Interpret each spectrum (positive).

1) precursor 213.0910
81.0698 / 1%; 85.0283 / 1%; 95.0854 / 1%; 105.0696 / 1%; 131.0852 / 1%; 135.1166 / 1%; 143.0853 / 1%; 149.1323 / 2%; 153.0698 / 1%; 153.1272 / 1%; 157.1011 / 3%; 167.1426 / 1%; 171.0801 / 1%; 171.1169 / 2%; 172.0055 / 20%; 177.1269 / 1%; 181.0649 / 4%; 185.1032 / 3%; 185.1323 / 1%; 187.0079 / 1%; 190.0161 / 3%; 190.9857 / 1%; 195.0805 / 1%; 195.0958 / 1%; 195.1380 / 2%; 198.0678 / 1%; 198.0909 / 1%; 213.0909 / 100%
Mass differences fit CH4O to 181.0649. Low-mass fragments fit 157.1011 C12H13+, 81.0698 C6H9+. Collision energy 15.

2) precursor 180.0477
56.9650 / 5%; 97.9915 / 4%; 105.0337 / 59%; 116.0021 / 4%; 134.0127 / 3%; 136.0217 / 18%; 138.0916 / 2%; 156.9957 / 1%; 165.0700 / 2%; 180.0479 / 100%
Tentative composition C9H10NOS+. Collision energy 20.
Peak assignments: 105.0337: C7H5O+ loss of C2H5NS | 136.0217: C7H6NS+ loss of C2H4O | 180.0479: precursor

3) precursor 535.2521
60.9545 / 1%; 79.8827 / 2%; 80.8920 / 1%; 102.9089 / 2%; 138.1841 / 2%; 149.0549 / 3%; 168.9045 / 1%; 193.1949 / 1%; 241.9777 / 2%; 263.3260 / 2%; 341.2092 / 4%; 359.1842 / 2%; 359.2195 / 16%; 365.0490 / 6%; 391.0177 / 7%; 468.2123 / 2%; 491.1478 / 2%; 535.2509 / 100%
Tentative composition C26H40NaO10+. Collision energy 10.
Peak assignments: 193.1949: C14H25+ | 341.2092: C20H30NaO3+ | 359.1842: C19H28NaO5+ | 359.2195: C20H32NaO4+ | 365.0490: C14H14NaO10+ | 535.2509: precursor

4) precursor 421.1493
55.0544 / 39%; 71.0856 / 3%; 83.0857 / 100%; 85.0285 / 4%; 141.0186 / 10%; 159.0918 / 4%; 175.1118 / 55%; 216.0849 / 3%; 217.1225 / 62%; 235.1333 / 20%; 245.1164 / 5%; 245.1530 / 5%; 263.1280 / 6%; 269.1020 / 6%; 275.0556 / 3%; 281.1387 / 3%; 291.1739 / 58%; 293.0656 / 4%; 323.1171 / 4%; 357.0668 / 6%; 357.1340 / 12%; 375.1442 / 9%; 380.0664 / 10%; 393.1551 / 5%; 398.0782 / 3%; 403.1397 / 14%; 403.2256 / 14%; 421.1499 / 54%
Tentative composition C21H25O9+. Collision energy 20.
Peak assignments: 55.0544: C4H7+ | 83.0857: C6H11+ | 141.0186: C6H5O4+ | 175.1118: C12H15O+ | 217.1225: C14H17O2+ | 235.1333: C14H19O3+ | 263.1280: C15H19O4+ | 269.1020: C13H17O6+ | 357.1340: C20H21O6+ loss of CH2O2 + H2O | 375.1442: C20H23O7+ loss of CH2O2 | 393.1551: C20H25O8+ loss of CO | 403.1397: C21H23O8+ loss of H2O | 421.1499: precursor

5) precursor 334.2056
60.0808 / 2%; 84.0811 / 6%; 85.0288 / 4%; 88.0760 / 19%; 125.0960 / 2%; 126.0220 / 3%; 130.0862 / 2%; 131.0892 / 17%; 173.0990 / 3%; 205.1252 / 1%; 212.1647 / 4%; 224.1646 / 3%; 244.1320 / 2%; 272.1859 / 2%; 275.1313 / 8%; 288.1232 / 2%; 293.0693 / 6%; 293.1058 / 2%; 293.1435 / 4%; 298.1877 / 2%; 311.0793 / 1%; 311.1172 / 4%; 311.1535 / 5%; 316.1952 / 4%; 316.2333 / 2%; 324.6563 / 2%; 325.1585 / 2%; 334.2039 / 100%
Mass differences fit H2O to 316.1952, C3H9N to 275.1313. Ranked ion formulas (unconfirmed): C16H32NO4S+ (score 0.65, explains 62%). Top candidate: [M+H]+ of C16H31NO4S. If C16H32NO4S+: fragments: 316.1952 C16H30NO3S+, 275.1313 C13H23O4S+, 272.1859 C14H26NO4+, 224.1646 C13H22NO2+, 212.1647 C12H22NO2+, 205.1252 C10H21O2S+, 173.0990 C9H17OS+, 131.0892 C7H15S+, 130.0862 C6H12NO2+, 126.0220 C2H8NO3S+, 125.0960 C8H13O+, 88.0760 C4H10NO+, 85.0288 C4H5O2+, 84.0811 C5H10N+, 60.0808 C3H10N+. Collision energy 20.

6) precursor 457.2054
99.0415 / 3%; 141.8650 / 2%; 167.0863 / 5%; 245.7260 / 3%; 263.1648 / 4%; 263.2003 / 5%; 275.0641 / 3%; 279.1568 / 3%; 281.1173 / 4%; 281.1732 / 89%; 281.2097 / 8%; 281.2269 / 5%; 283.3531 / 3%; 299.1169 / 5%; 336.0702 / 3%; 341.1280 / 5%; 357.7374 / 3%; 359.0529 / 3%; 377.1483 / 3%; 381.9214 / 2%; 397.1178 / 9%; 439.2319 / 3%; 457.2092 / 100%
Mass differences fit C6H8O6 to 281.1732. Low-mass fragments fit 167.0863 C13H11+. Collision energy 15.

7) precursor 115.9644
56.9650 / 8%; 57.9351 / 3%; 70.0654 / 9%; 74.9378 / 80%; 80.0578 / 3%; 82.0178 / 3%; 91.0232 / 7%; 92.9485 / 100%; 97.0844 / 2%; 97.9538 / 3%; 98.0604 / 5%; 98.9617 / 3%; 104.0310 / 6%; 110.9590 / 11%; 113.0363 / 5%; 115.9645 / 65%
Reads as inorganic or metal-containing ion. Collision energy 20.

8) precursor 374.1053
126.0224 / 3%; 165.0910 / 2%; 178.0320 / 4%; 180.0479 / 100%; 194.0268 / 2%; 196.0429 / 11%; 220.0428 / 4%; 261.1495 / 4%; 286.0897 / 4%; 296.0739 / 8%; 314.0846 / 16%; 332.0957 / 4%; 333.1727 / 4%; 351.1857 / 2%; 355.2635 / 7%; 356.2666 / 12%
Likely formula C19H19NO5S ([M+H]+, ion C19H20NO5S+). Collision energy 20.
Structure candidates for C19H19NO5S [M+H]+, most likely first: 0.11 CC(=O)OC1C(=O)N(CCO)c2ccccc2SC1c1ccc(O)cc1 (in silico) | 0.89 not listed
Peak assignments: 178.0320: C9H8NOS+ | 180.0479: C9H10NOS+ | 196.0429: C9H10NO2S+ | 296.0739: C17H14NO2S+ loss of C2H6O3 | 314.0846: C17H16NO3S+ loss of C2H4O2 | 332.0957: C17H18NO4S+ loss of C2H2O

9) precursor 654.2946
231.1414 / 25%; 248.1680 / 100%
Ranked ion formulas (unconfirmed): C32H48NO11S+ (score 0.16, explains 58%). Collision energy 15.

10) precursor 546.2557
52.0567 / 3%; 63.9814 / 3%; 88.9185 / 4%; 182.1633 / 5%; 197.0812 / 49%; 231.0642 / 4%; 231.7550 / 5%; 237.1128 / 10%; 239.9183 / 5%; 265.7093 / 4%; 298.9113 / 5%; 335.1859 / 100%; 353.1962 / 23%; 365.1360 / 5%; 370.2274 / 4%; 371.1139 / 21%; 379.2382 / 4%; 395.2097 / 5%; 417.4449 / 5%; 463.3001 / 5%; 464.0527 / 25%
Likely formula C25H36O12 ([M+NH4]+, ion C25H40NO12+). A better scan would help confirm this. Collision energy 10.
Peak assignments: 197.0812: C10H13O4+ | 237.1128: C13H17O4+ | 335.1859: C19H27O5+ | 353.1962: C19H29O6+

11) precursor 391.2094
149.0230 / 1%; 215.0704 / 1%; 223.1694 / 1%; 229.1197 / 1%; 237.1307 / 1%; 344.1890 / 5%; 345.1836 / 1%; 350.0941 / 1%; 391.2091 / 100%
Tentative composition C20H32NaO6+. A better scan would help confirm this. Collision energy 15.

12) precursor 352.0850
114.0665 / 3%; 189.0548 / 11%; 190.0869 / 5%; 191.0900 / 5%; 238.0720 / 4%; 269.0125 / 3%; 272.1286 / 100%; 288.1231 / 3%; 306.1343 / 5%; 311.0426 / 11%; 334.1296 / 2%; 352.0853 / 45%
Composition C16H18NO6S+; not identified further. A better scan would help confirm this. Collision energy 20.
Peak assignments: 189.0548: C11H9O3+ | 190.0869: C11H12NO2+ | 191.0900: C12H15S+ | 272.1286: C16H18NO3+ loss of SO3 | 352.0853: precursor

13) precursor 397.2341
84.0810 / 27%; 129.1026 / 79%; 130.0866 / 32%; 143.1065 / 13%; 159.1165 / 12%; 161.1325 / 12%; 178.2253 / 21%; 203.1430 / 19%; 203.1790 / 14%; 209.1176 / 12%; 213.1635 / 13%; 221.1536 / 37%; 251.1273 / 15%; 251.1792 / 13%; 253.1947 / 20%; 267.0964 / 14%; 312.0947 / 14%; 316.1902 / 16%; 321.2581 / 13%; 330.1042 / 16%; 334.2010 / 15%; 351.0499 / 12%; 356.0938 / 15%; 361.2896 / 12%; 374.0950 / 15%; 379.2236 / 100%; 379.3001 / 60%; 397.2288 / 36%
Mass differences fit H2O to 379.2236. Low-mass fragments fit 161.1325 C12H17+, 143.1065 C8H15O2+, 130.0866 C6H12NO2+, 129.1026 C6H13N2O+, 84.0810 C5H10N+. Collision energy 20.

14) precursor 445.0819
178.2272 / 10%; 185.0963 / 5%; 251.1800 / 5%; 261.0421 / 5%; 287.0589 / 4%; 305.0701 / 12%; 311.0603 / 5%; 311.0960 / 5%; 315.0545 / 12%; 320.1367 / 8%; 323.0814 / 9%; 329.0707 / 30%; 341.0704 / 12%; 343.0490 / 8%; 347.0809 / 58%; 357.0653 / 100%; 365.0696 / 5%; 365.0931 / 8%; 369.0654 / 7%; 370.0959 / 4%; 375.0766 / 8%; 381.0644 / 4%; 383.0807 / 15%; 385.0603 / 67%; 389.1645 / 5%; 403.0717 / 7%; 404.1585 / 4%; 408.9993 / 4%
Mass differences fit C2H4O2 to 385.0603. Ranked ion formulas (unconfirmed): C19H17N4O7S+ (score 0.34, explains 89%). Collision energy 20.

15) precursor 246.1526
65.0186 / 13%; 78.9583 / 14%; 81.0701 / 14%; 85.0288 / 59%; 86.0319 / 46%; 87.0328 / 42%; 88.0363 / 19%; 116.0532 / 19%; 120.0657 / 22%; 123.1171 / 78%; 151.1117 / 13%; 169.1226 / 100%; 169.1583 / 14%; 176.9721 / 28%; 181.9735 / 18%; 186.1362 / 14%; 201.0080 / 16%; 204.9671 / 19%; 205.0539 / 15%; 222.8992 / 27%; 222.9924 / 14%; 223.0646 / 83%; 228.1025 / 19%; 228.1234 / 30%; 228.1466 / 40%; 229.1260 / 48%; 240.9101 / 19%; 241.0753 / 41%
Mass differences fit NH3 to 229.1260. Low-mass fragments fit 169.1226 C10H17O2+, 123.1171 C9H15+, 85.0288 C4H5O2+, 81.0701 C6H9+. Collision energy 15.

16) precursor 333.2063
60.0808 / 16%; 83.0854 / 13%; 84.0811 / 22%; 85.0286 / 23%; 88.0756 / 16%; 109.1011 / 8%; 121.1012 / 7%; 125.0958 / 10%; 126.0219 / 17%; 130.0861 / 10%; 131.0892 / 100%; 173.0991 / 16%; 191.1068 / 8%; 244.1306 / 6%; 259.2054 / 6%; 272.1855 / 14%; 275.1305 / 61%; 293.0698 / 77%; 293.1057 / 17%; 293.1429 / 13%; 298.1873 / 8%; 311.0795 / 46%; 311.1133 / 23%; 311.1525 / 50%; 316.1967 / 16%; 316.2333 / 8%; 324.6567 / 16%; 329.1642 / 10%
Low-mass fragments fit 130.0861 C6H12NO2+, 121.1012 C9H13+, 109.1011 C8H13+, 88.0756 C4H10NO+, 85.0286 C4H5O2+, 84.0811 C5H10N+, 83.0854 C6H11+, 60.0808 C3H10N+. Collision energy 20.

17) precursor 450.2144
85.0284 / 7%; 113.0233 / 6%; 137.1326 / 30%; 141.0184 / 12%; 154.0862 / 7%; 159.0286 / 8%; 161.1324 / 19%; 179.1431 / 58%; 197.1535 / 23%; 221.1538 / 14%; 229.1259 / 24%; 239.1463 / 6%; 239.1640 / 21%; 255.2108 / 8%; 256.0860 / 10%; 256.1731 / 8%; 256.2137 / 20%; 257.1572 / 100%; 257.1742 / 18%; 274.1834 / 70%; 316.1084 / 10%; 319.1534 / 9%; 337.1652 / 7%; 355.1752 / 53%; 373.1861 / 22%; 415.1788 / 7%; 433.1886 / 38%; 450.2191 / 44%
Mass differences fit NH3 to 433.1886, C6H8O6 to 274.1834. Low-mass fragments fit 161.1324 C12H17+, 154.0862 C8H12NO2+, 141.0184 C6H5O4+, 137.1326 C10H17+, 113.0233 C5H5O3+, 85.0284 C4H5O2+. Collision energy 20.

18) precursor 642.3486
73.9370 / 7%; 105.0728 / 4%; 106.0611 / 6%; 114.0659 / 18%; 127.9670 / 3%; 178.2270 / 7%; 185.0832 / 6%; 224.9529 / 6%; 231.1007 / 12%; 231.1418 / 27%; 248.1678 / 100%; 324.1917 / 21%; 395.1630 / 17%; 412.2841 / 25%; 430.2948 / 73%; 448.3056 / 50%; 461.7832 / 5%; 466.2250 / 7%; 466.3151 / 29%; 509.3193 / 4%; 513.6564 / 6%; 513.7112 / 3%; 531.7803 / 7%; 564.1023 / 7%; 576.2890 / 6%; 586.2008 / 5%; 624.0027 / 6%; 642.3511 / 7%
Tentative composition C32H52NO12+. A better scan would help confirm this. Collision energy 15.

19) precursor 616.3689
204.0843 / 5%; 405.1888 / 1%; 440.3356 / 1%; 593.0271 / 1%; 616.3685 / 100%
Tentative composition C31H54NO11+. This ion alone may not settle the call. Collision energy 10.

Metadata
Species named by the depositors: Homo sapiens
Study: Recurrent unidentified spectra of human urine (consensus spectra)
